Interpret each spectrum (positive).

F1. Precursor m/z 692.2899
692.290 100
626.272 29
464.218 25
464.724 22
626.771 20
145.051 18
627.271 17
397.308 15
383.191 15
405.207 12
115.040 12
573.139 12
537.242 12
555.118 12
By mass alone: 145.051 C7H5N4+. No confident formula. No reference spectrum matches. Retention 264 s.

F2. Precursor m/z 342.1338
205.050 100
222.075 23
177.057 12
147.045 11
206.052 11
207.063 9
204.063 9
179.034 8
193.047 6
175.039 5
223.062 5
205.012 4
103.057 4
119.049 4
Likely O=C1CC(c2ccc(O)cc2)Oc2cc(O)c(C3CCCN3)c(O)c21 (C19H19NO5, [M+H]+). Class: Flavonoids. Confidence 0.75. Retention 266 s.
Structure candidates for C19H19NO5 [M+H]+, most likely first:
O=C1CC(c2ccc(O)cc2)Oc2cc(O)c(C3CCCN3)c(O)c21, p=0.75
something else, p=0.25
Annotated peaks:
147.045 C9H7O2+
175.039 C10H7O3+
177.057 C13H7N+•
179.034 C9H7O4+
205.050 C11H9O4+

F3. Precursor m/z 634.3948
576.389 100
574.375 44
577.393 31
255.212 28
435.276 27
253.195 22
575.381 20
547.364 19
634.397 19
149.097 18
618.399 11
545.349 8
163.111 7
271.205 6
Ion C35H56NO9+, likely [M+H]+ of C35H55NO9; structure open. Confidence 0.80. Retention 268 s.
Structure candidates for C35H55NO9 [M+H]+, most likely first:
CC(=O)OC1CC(C)CNC12OC1CC3C4CC=C5CC(OC6OC(CO)C(O)C(O)C6O)CCC5(C)C4CCC3(C)C1C2C (in silico), p=0.15
something else, p=0.85
Annotated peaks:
149.097 C10H13O+
253.195 C19H25+
255.212 C19H27+
435.276 C25H39O6+
545.349 C32H49O7+ loss of C3H7NO2
547.364 C32H51O7+ loss of C3H5NO2
574.375 C33H52NO7+ loss of C2H4O2
576.389 C33H54NO7+ loss of C2H2O2
634.397 C35H56NO9+ (precursor)

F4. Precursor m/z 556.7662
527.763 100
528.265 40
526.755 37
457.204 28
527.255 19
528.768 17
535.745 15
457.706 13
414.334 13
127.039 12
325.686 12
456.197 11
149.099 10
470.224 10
Losses from the precursor: CH2O to 526.755. By mass alone: 127.039 C6H7O3+. No confident formula. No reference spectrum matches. Retention 268 s.

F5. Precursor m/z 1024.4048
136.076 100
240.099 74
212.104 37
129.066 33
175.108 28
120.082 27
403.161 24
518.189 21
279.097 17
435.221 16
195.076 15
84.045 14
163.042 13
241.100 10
By mass alone: 136.076 C8H10NO+, 129.066 C5H9N2O2+, 120.082 C8H10N+. Possible markers: 136.076 (tyrosine immonium), 120.082 (phenylalanine immonium). No confident formula. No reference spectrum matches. Retention 277 s.

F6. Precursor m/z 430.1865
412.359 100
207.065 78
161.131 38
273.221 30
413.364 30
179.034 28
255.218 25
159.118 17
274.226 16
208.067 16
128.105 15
Tentative composition C23H28NO7+. Retention 282 s.

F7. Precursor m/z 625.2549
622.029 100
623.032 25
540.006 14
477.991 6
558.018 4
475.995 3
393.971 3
Tentative composition C36H37N2O8+. Much of the strong signal is not assigned to this ion. Retention 286 s.

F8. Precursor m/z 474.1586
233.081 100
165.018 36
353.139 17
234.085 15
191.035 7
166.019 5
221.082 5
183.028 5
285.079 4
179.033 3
Tentative composition C24H28NO7S+. Confidence 0.75. Retention 313 s.
Annotated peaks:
165.018 C8H5O4+
183.028 C8H7O5+
191.035 C10H7O4+
221.082 C12H13O4+
233.081 C13H13O4+
285.079 C13H17O5S+
353.139 C21H21O5+

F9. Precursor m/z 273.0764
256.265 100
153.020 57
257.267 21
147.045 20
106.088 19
Tentative composition C15H13O5+. Much of the strong signal is not assigned to this ion. Retention 344 s.

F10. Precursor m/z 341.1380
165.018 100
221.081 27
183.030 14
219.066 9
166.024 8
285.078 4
[M+H]+ of C20H20O5; probably 6-Prenylnaringenin, CC(C)=CCc1c(O)cc2c(c1O)C(=O)CC(c1ccc(O)cc1)O2 or a near isomer. Class: Flavonoids. Confidence 0.85. Retention 369 s.
Structure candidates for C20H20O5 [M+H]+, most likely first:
8-Prenylnaringenin, CC(C)=CCc1c(O)cc(O)c2c1OC(c1ccc(O)cc1)CC2=O, p=0.30
6-Prenylnaringenin, CC(C)=CCc1c(O)cc2c(c1O)C(=O)CC(c1ccc(O)cc1)O2, p=0.21
something else, p=0.49
Annotated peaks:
165.018 C8H5O4+
183.030 C8H7O5+
219.066 C12H11O4+
221.081 C12H13O4+

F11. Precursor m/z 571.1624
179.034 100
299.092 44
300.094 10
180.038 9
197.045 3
Tentative composition C32H27O10+. Confidence 0.73. Retention 370 s.
Annotated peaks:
179.034 C9H7O4+
299.092 C17H15O5+

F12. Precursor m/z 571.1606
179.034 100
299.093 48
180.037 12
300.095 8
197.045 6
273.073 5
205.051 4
Tentative composition C32H27O10+. Confidence 0.73. Retention 393 s.
Annotated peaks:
179.034 C9H7O4+
197.045 C9H9O5+
299.093 C17H15O5+

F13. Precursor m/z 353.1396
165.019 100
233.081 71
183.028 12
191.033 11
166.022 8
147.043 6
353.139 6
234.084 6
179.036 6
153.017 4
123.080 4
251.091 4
Ion C21H21O5+, likely [M+H]+ of C21H20O5; structure open. Confidence 0.83. Retention 418 s.
Annotated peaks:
165.019 C8H5O4+
183.028 C8H7O5+
233.081 C13H13O4+
353.139 C21H21O5+ (precursor)

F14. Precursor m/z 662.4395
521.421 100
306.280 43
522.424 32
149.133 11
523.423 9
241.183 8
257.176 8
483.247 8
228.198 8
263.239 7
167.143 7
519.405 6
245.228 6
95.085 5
Losses from the precursor: C2H8NO4P to 521.421. By mass alone: 149.133 C11H17+. No confident formula. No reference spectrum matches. Retention 468 s.

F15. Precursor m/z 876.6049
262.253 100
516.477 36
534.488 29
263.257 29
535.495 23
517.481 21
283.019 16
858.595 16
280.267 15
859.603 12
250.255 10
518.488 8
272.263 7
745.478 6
A weak lead: Hex2Cer 34:2;O3, C46H85NO14, [M+H]+. Confidence 0.67. Retention 563 s.
Annotated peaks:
262.253 C18H32N+
516.477 C34H62NO2+
534.488 C34H64NO3+
745.478 C39H69O13+
858.595 C46H84NO13+ loss of H2O
859.603 C46H85NO13+•

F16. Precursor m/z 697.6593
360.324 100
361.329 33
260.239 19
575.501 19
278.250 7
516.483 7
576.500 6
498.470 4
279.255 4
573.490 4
Tentative composition C44H86N2NaO2+. Confidence 0.84. Retention 584 s.
Annotated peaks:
360.324 C22H43NNaO+

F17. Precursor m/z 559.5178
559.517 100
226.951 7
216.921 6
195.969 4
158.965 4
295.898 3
The ion is C34H68N2NaO2+. This ion alone may not settle the call. Retention 713 s.

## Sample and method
Organism: Solanum lycopersicum
Instrument: maXis
Study design: Tomato samples from different sources (grocery store, farmer's market, home garden), product types (fresh, canned, sundried) and ripening days were profiled by untargeted LC-MS/MS for a food metabolomics class. The design allows comparison of storage time and product type.
Extract: ethanol-water (19:1)
Strain: cherry tomato
Method: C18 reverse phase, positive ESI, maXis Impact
Material: tomato fruit
Treatment: fresh
Organic: yes
Setting: Home Garden
Data set: Sytem wide MS class 2018 Food group 2 tomato
